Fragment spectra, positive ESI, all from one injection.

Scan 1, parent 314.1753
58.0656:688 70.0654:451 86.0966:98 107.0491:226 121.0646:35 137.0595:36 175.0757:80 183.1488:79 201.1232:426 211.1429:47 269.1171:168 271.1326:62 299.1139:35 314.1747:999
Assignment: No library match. No confident formula. Losses from the precursor: C2H7N to 269.1171. Fragments with one fitting formula: 121.0646 C8H9O+, 107.0491 C7H7O+, 86.0966 C5H12N+, 70.0654 C4H8N+, 58.0656 C3H8N+. Often a marker: 70.0654 (proline immonium); isomers are possible. Observed at 130 s.

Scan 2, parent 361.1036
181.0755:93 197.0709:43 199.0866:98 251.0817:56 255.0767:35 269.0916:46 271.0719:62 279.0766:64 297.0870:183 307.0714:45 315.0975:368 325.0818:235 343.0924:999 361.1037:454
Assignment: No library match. Candidate ion formulas, none certain: C17H17N2O7+ (score 0.89, explains 92%). Top candidate: [M+H]+ of C17H16N2O7. Assuming C17H17N2O7+: peaks explained: 343.0924 C17H15N2O6+, 325.0818 C17H13N2O5+, 315.0975 C16H15N2O5+, 307.0714 C17H11N2O4+, 297.0870 C16H13N2O4+, 279.0766 C16H11N2O3+, 271.0719 C14H11N2O4+, 269.0916 C15H13N2O3+, 251.0817 C15H11N2O2+, 199.0866 C12H11N2O+, 197.0709 C12H9N2O+, 181.0755 C12H9N2+. Losses from the precursor: H2O to 343.0924, 2 H2O to 325.0818, CH2O2 to 315.0975, CH2O2 + H2O to 297.0870. Observed at 134 s.

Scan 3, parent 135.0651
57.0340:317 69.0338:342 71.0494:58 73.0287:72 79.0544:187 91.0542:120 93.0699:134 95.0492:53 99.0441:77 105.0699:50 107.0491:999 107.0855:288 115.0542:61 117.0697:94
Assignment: Ion C5H11O4+, likely [M+H]+ of C5H10O4; structure open. Observed at 140 s.

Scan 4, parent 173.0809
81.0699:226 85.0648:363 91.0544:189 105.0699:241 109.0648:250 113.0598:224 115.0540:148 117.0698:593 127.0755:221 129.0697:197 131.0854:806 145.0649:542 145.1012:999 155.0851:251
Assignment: Ion C8H13O4+, likely [M+H]+ of C8H12O4; structure open. Observed at 151 s.

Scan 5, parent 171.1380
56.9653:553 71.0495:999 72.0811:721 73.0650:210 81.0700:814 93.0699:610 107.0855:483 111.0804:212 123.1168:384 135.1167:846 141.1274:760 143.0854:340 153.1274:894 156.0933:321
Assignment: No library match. No confident formula. Losses from the precursor: H2O to 153.1274, CH2O to 141.1274, 2 H2O to 135.1167. Fragments with one fitting formula: 153.1274 C10H17O+, 141.1274 C9H17O+, 123.1168 C9H15+, 111.0804 C7H11O+, 81.0700 C6H9+, 73.0650 C4H9O+, 71.0495 C4H7O+. Observed at 154 s.

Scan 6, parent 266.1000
123.0053:27 140.0342:24 164.0705:46[C9H10NO2+] 166.0839:999[C7H13NNaO2+] 192.0649:55[C10H10NO3+ (loss of CH7NaO2)] 234.0914:72 236.1077:23 248.1063:41 248.1300:22 266.0992:589[precursor]
Assignment: Ion formula probably C11H17NNaO5+. Confidence 0.55. Observed at 156 s.

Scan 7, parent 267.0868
105.0334:59[C7H5O+] 163.0754:58[C10H11O2+] 166.0840:106 167.0875:130 177.0550:53[C10H9O3+ (loss of C3H6O3)] 179.0700:64[C10H11O3+ (loss of C3H4O3)] 193.0492:57[C10H9O4+ (loss of C3H6O2)] 207.0649:55[C11H11O4+ (loss of C2H4O2)] 221.0447:342[C11H9O5+ (loss of C2H6O)] 237.0396:227[C11H9O6+ (loss of C2H6)] 249.0385:87 249.1122:57 252.0634:104[C12H12O6+•] 267.0859:999[precursor]
Assignment: Ion formula probably C13H15O6+. Confidence 0.79. Observed at 156 s.

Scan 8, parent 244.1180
70.0654:866[C4H8N+ pyrrolinium (proline/pyrrolidine immonium)] 73.0288:23 101.0234:152[C4H5O3+ (*C(=O)CCC(=O)O)] 105.0698:120[C8H9+] 124.0757:153[C7H10NO+] 144.1019:185[C7H14NO2+ (*N1CCCC1C(=O)OCC)] 152.0705:112[C8H10NO2+ (loss of C3H8O3)] 170.0811:426[C8H12NO3+ (loss of C3H6O2)] 198.0757:159[C9H12NO4+ (loss of C2H6O)] 198.1125:74[C10H16NO3+ (loss of CH2O2)] 226.1071:999[C11H16NO4+ (loss of H2O)] 244.1163:44[precursor]
Assignment: [M+H]+ of C11H17NO5, probably 4-(2-ethoxycarbonylpyrrolidin-1-yl)-4-oxobutanoic acid, CCOC(=O)C1CCCN1C(=O)CCC(=O)O. Confidence 0.80. Observed at 157 s.
Candidates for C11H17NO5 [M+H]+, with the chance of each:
4-(2-ethoxycarbonylpyrrolidin-1-yl)-4-oxobutanoic acid, CCOC(=O)C1CCCN1C(=O)CCC(=O)O (80%)
none of these (20%)

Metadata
Source given for the study: environmental samples
Acquired on: Q Exactive
Study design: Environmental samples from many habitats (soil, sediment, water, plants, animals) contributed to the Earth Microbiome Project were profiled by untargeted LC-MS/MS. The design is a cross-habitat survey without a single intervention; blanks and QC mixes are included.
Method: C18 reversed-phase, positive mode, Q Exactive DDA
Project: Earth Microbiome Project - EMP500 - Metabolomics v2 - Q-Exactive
